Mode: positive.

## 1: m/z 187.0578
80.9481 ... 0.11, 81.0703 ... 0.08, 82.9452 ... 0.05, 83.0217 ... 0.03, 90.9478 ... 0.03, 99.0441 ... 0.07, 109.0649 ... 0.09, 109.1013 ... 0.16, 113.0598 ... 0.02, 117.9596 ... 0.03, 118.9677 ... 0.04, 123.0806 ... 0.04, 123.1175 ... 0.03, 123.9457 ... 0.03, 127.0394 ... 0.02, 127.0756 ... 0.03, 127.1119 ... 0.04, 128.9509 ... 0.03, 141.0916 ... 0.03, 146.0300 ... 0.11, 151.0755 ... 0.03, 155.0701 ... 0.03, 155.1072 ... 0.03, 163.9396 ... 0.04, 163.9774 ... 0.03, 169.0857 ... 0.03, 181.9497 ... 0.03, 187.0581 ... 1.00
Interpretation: Ion formula probably C6H12NaO5+. This scan alone may not settle the call. tR 53 s.

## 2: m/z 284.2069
87.0442 ... 0.13 [C4H7O2+], 89.0599 ... 0.69 [C4H9O2+], 97.0286 ... 0.10 [C5H5O2+], 99.0442 ... 0.07 [C5H7O2+], 103.0391 ... 0.26 [C4H7O3+], 103.0754 ... 0.08 [C5H11O2+], 111.0442 ... 0.09 [C6H7O2+], 113.0235 ... 0.08 [C5H5O3+], 127.0391 ... 0.34 [C6H7O3+], 129.0549 ... 0.04 [C6H9O3+], 133.0861 ... 0.55 [C6H13O3+], 139.0391 ... 0.09, 147.0656 ... 0.06 [C6H11O4+], 151.0965 ... 0.05 [C6H15O4+], 152.0570 ... 0.10, 153.0544 ... 0.04, 157.0499 ... 0.05, 171.0655 ... 0.05, 177.1127 ... 0.08, 181.0491 ... 0.06, 199.0602 ... 0.15, 213.0760 ... 0.20, 217.0710 ... 0.05, 221.1024 ... 0.14, 231.0865 ... 0.09, 239.1492 ... 1.00 [C10H23O6+ (loss of C2H7N)], 249.0976 ... 0.07, 266.1413 ... 0.05
Interpretation: Likely formula C12H26O6 ([M+NH4]+, ion C12H30NO6+). Estimated probability 0.87. tR 56 s.

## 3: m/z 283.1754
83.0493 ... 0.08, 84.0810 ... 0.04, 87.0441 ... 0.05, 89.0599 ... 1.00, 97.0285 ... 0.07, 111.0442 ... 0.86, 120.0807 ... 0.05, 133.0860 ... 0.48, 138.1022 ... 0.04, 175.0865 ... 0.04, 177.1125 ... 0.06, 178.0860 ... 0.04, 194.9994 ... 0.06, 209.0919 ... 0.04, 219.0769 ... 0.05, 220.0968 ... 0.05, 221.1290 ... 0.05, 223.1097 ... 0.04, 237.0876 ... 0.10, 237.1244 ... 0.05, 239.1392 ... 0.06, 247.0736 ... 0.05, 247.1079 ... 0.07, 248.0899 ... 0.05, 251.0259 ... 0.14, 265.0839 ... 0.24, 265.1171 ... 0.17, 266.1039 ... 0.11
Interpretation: By mass alone: 133.0860 C6H13O3+, 89.0599 C4H9O2+, 83.0493 C5H7O+. Tentative formulas, best first: C12H27O7+ (49% of fragment height). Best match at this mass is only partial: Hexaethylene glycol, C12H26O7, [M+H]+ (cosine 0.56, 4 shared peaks). tR 56 s.

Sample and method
Source given for the study: Ocean Environmental Samples
Mass spectrometer: Q Exactive
Sample: method: Q Exactive LC-MS
Dataset: 220420 PlumesBlooms EnvMetabOrbi
